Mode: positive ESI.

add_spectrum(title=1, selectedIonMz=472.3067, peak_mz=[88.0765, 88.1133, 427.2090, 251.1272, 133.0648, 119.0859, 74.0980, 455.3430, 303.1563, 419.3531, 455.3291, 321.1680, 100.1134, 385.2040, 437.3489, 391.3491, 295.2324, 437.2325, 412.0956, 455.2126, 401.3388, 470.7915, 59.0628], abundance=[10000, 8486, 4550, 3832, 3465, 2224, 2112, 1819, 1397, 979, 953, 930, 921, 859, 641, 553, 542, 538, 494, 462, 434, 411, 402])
Small ions: 119.0859 C9H11+, 88.0765 C4H10NO+. Retention time: 1.0 min.

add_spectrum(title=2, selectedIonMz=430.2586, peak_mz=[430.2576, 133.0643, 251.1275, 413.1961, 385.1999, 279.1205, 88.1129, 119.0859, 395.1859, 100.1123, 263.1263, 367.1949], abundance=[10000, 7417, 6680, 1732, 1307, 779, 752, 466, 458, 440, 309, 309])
Losses from the precursor: C2H7N to 385.1999. Small ions: 119.0859 C9H11+, 100.1123 C6H14N+, 88.1129 C5H14N+. Retention time: 1.0 min.

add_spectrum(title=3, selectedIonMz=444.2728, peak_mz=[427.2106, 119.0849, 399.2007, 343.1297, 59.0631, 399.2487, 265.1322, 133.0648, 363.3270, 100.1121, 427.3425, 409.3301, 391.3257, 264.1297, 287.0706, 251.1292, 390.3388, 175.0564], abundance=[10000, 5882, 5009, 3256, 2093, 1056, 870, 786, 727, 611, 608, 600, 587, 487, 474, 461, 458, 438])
Small ions: 119.0849 C9H11+, 100.1121 C6H14N+. Retention time: 1.0 min.

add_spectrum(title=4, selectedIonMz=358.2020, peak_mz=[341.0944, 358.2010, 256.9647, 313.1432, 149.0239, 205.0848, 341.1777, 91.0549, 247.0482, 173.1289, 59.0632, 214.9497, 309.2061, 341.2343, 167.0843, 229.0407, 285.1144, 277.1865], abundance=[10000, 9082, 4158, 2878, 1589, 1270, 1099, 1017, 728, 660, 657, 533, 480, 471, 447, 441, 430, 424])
Losses from the precursor: C2H7N to 313.1432. Small ions: 91.0549 C7H7+. Retention time: 1.0 min.

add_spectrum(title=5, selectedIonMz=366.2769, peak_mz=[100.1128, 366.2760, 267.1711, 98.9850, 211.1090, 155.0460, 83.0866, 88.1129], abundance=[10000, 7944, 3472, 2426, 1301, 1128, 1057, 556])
Ion formula probably C18H41NO4P+. Retention time: 1.0 min.

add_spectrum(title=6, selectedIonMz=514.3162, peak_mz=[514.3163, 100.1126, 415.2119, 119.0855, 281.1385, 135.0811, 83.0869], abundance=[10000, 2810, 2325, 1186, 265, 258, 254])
Ion formula probably C30H44NO6+. This scan alone may not settle the call. Retention time: 1.0 min.

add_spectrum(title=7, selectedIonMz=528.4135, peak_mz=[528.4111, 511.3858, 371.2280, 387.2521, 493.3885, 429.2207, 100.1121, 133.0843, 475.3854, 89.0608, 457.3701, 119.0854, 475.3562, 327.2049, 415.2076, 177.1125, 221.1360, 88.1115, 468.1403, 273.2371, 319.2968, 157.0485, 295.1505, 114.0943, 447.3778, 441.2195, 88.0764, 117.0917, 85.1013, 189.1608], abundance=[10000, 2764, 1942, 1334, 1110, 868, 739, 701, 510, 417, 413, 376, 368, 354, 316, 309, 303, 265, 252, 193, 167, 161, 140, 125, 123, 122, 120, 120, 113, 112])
Fragments: 511.3858 C26H55O9+, 371.2280 C16H35O9+, 119.0854 C9H11+. Ion formula probably C26H58NO9+. Retention time: 1.0 min.

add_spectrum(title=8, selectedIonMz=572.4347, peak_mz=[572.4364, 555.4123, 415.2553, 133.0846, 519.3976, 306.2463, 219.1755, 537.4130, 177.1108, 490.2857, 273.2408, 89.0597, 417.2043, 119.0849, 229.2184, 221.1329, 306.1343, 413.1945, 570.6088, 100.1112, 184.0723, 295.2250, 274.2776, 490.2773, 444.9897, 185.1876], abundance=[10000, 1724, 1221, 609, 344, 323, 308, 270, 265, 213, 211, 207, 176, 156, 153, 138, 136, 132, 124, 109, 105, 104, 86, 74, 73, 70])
[M+NH4]+ of C28H58O10; a weak lead is CCCCCCCCCCOCCOCCOCCOCCOCCOCCOCCOCCOCCO or something close to it. This scan alone may not settle the call. Retention time: 1.1 min.
Candidates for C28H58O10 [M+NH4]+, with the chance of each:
- CCCCCCCCCCOCCOCCOCCOCCOCCOCCOCCOCCOCCO 0.53
- none of these 0.47

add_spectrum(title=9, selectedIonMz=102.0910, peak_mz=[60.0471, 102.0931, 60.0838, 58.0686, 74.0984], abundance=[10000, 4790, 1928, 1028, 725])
Ion formula probably C5H12NO+. Retention time: 1.1 min.

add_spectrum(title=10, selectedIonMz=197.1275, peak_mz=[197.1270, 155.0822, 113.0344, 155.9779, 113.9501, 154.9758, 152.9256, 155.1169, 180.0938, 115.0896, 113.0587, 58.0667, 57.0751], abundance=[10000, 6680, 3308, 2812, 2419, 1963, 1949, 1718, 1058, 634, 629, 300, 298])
Losses from the precursor: C2H2O to 155.1169. Small ions: 113.0344 C4H5N2O2+. Retention time: 1.1 min.

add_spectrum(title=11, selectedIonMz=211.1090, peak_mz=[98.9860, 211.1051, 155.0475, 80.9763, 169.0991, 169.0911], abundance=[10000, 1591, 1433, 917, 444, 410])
The ion is C8H20O4P+. This scan alone may not settle the call. Much of the strong signal is not assigned to this ion. Retention time: 1.1 min.

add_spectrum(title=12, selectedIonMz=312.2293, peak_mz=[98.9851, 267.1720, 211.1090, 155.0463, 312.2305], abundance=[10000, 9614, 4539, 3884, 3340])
Ion C14H35NO4P+, likely [M+NH4]+ of C14H31O4P; structure open. Likely class: Organic phosphoric acids and derivatives. Retention time: 1.1 min.
Candidates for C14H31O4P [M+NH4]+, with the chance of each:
- dibutyl hexyl phosphate, CCCCCCOP(=O)(OCCCC)OCCCC 0.11
- butyl ethyl octyl phosphate, CCCCCCCCOP(=O)(OCC)OCCCC 0.04
- none of these 0.85

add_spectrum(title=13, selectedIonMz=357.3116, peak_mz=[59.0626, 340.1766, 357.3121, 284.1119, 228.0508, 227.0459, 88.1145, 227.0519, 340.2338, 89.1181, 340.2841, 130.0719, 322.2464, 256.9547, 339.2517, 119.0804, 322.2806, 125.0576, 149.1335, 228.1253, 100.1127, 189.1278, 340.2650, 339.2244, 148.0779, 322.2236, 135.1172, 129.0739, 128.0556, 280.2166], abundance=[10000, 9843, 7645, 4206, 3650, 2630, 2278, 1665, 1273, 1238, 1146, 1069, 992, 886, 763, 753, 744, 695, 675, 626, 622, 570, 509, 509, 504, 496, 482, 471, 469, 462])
Losses from the precursor: NH3 to 340.2841. Small ions: 149.1335 C11H17+, 100.1127 C6H14N+. Retention time: 1.1 min.

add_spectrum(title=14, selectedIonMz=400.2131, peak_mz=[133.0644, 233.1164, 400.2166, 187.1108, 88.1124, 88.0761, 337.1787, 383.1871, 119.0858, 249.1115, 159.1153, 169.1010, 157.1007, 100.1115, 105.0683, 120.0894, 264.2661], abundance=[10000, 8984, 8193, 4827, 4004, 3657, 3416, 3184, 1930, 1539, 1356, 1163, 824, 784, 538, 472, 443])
Tentative formulas, best first: C23H30NO5+, score 0.27. Losses from the precursor: NH3 to 383.1871. Small ions: 169.1010 C13H13+, 157.1007 C12H13+, 119.0858 C9H11+, 100.1115 C6H14N+, 88.1124 C5H14N+, 88.0761 C4H10NO+. Retention time: 1.1 min.

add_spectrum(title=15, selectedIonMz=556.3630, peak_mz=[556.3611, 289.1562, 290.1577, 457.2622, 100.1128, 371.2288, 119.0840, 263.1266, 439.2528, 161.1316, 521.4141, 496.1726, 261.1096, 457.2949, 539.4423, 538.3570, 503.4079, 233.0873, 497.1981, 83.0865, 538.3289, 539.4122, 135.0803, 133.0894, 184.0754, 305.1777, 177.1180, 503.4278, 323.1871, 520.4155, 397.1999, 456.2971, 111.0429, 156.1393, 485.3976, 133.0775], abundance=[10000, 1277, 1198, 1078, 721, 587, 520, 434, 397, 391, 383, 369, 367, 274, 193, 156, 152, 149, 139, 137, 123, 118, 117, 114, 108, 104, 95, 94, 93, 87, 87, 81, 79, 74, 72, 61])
Ion formula probably C33H50NO6+. The call may need more than this one scan. Retention time: 1.1 min.

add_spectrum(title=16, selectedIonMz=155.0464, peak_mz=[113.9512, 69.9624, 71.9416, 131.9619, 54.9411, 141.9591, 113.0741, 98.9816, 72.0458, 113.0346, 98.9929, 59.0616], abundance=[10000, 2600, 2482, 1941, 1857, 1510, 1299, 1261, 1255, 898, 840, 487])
Likely inorganic or metal-containing ion. May be an in-source fragment. Retention time: 1.1 min.

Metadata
Organism: Homo sapiens
Sample: treatment: rest; material: plasma; clinical group: healthy control; method: reversed-phase LC-MS, positive mode, QTOF
Data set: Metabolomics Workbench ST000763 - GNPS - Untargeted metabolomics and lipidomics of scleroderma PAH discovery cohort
